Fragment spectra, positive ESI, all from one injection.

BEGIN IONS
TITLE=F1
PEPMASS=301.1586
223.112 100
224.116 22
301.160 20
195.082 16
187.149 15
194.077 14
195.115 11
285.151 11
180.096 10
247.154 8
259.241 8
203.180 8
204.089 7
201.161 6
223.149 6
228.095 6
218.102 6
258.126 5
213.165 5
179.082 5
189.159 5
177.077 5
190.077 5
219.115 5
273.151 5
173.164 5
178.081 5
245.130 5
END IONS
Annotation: Likely formula C22H20O ([M+H]+, ion C22H21O+). This scan alone may not settle the call. It comes off at 494 s.
Assigned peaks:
301.160 C22H21O+ precursor
223.112 C16H15O+

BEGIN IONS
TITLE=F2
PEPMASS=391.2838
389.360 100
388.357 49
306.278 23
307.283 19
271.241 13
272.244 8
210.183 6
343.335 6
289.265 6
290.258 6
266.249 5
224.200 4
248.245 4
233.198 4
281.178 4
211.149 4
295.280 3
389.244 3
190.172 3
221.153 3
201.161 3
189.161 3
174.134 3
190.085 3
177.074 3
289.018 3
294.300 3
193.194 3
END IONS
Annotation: Best ion formula, uncertain: C24H39O4+. Much of the strong signal is not assigned to this ion. It comes off at 558 s.

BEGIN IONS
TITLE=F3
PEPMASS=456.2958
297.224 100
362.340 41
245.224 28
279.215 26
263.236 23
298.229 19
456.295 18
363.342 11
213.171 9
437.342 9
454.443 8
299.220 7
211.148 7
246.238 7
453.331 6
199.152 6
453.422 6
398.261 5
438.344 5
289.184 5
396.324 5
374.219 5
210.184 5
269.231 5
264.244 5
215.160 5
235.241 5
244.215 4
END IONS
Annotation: Best ion formula, uncertain: C24H42NO7+. It comes off at 524 s.

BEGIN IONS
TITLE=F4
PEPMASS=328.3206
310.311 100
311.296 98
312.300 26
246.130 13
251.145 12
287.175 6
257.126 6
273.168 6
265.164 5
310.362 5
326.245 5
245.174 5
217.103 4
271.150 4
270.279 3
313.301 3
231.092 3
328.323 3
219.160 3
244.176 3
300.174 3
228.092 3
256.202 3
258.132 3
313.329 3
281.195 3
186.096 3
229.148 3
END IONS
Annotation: Tentatively NAE 18:0, CCCCCCCCCCCCCCCCCC(=O)NCCO or a related isomer (C20H41NO2, [M+H]+). It comes off at 494 s.

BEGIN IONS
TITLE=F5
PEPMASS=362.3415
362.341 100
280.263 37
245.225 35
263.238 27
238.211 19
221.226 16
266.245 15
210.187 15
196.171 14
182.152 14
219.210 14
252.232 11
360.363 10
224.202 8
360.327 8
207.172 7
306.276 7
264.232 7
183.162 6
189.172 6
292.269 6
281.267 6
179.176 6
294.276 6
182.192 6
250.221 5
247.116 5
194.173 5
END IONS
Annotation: Tentatively the lipid FA 18:2 amide of cyclohexylamine (C24H43NO, [M+H]+). It comes off at 529 s.

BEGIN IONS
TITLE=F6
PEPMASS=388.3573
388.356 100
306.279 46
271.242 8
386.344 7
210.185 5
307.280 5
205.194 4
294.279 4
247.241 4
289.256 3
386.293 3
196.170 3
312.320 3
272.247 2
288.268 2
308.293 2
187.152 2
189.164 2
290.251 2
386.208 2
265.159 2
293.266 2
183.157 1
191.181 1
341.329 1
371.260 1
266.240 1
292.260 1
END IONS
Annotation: Likely formula C26H45NO ([M+H]+, ion C26H46NO+). It comes off at 563 s.
Assigned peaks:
388.356 C26H46NO+ precursor
308.293 C20H38NO+
306.279 C20H36NO+
294.279 C19H36NO+
288.268 C20H34N+
271.242 C20H31+
247.241 C18H31+
210.185 C13H24NO+
189.164 C14H21+

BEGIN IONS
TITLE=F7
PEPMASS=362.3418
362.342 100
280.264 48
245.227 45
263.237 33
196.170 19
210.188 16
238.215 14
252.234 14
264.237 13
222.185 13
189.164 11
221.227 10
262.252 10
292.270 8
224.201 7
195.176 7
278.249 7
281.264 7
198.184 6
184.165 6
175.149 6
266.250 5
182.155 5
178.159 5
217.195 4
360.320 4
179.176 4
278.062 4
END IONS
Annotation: Tentatively the lipid FA 18:2 amide of cyclohexylamine (C24H43NO, [M+H]+). It comes off at 530 s.
Assigned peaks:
362.342 C24H44NO+ precursor
280.264 C18H34NO+
278.249 C18H32NO+
263.237 C18H31O+
262.252 C18H32N+
245.227 C18H29+
238.215 C15H28NO+
224.201 C14H26NO+
222.185 C14H24NO+
217.195 C16H25+
198.184 C12H24NO+
196.170 C12H22NO+
189.164 C14H21+
182.155 C11H20NO+
178.159 C12H20N+
175.149 C13H19+

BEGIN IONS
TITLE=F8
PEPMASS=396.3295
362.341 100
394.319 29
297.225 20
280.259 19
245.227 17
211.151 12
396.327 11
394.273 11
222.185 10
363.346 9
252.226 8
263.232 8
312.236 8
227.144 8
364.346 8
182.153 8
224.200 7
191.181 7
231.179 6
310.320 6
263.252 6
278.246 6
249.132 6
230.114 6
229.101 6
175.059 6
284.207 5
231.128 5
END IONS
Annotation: Tentative formulas, best first: C24H46NOS+ (score 0.11, explains 47%). Neutral losses: H2S to 362.341. It comes off at 539 s.

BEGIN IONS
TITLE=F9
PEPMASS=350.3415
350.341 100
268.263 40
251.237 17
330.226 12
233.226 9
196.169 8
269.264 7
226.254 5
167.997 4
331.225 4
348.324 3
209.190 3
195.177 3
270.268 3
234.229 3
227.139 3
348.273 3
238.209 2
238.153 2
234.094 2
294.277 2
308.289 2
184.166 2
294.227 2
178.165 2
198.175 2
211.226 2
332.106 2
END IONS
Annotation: Best ion formula, uncertain: C23H44NO+. It comes off at 537 s.
Assigned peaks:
350.341 C23H44NO+ precursor
268.263 C17H34NO+
251.237 C17H31O+
233.226 C17H29+
226.254 C15H32N+
209.190 C14H25O+
196.169 C12H22NO+

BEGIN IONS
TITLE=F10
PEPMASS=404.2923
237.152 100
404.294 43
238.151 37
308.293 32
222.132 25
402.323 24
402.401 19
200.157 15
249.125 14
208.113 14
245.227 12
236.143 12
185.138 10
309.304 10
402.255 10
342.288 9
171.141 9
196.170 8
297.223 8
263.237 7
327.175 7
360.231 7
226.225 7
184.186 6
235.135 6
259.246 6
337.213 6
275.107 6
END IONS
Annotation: Best ion formula, uncertain: C26H39NNaO+. Another ion of the same compound would help confirm this. It comes off at 496 s.

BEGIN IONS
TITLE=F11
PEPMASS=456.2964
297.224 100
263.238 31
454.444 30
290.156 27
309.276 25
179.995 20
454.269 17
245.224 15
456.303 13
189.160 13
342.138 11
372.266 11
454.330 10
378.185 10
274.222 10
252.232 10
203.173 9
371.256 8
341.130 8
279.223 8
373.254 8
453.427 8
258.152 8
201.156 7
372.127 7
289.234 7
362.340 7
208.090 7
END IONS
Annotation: Best ion formula, uncertain: C24H42NO7+. This scan alone may not settle the call. It comes off at 518 s.

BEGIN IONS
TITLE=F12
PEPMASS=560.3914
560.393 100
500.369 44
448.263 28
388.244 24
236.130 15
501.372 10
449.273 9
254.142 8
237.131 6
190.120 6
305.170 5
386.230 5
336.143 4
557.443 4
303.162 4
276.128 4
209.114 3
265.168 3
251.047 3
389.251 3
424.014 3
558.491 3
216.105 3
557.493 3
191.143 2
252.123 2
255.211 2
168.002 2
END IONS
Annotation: Likely formula C31H55NO6 ([M+Na]+, ion C31H55NNaO6+). This scan alone may not settle the call. It comes off at 557 s.
Assigned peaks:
560.393 C31H55NNaO6+ precursor
500.369 C29H51NNaO4+
449.273 C23H40NNaO6+•
388.244 C21H35NNaO4+
386.230 C21H33NNaO4+
255.211 C19H27+
252.123 C13H18NO4+
209.114 C10H18NaO3+
191.143 C13H19O+
190.120 C10H17NNaO+

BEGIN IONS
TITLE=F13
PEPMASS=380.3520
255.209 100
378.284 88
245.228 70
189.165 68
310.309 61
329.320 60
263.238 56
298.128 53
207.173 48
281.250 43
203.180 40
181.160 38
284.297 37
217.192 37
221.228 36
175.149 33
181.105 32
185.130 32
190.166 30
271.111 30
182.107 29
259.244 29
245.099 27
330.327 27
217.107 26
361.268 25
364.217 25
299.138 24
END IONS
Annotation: Best ion formula, uncertain: C24H46NO2+. Another ion of the same compound would help confirm this. It comes off at 535 s.

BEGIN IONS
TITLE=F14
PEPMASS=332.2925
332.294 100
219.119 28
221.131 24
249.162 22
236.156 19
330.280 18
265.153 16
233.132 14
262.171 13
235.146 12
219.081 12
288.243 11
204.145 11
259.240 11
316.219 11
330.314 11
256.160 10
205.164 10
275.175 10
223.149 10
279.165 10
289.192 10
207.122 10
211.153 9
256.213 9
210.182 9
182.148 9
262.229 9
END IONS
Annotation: Best ion formula, uncertain: C20H39NNaO+. Another ion of the same compound would help confirm this. Much of the strong signal is not assigned to this ion. It comes off at 512 s.

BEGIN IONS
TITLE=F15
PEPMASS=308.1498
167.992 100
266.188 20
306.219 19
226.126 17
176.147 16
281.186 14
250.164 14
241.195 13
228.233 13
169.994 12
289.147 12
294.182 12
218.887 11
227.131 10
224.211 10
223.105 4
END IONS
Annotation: Best ion formula, uncertain: C17H26NS2+. This scan alone may not settle the call. Much of the strong signal is not assigned to this ion. It comes off at 550 s.

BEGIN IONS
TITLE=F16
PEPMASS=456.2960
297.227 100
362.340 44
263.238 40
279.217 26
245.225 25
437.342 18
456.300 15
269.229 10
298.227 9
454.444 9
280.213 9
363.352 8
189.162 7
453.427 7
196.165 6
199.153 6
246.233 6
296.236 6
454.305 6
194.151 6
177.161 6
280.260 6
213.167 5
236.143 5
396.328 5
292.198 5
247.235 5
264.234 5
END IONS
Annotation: Best ion formula, uncertain: C24H42NO7+. This scan alone may not settle the call. It comes off at 525 s.

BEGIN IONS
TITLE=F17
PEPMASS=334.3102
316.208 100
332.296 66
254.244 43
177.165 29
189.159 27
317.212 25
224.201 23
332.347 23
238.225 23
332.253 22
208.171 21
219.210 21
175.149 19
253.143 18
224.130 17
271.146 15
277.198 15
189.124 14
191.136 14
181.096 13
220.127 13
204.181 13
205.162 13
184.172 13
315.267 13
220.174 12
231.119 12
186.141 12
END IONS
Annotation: Best ion formula, uncertain: C22H40NO+. Much of the strong signal is not assigned to this ion. It comes off at 518 s.

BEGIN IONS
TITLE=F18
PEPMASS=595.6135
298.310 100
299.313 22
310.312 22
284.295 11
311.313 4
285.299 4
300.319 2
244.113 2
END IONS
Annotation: Best ion formula, uncertain: C38H79N2O2+. It comes off at 536 s.
Assigned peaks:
298.310 C19H40NO+
284.295 C18H38NO+

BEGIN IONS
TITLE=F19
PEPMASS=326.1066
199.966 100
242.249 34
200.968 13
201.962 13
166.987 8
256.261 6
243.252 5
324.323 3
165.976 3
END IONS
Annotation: Best ion formula, uncertain: C16H24NS3+. It comes off at 535 s.
Assigned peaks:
199.966 C7H6NS3+

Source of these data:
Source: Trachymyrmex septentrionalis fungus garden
Instrument: maXis
Study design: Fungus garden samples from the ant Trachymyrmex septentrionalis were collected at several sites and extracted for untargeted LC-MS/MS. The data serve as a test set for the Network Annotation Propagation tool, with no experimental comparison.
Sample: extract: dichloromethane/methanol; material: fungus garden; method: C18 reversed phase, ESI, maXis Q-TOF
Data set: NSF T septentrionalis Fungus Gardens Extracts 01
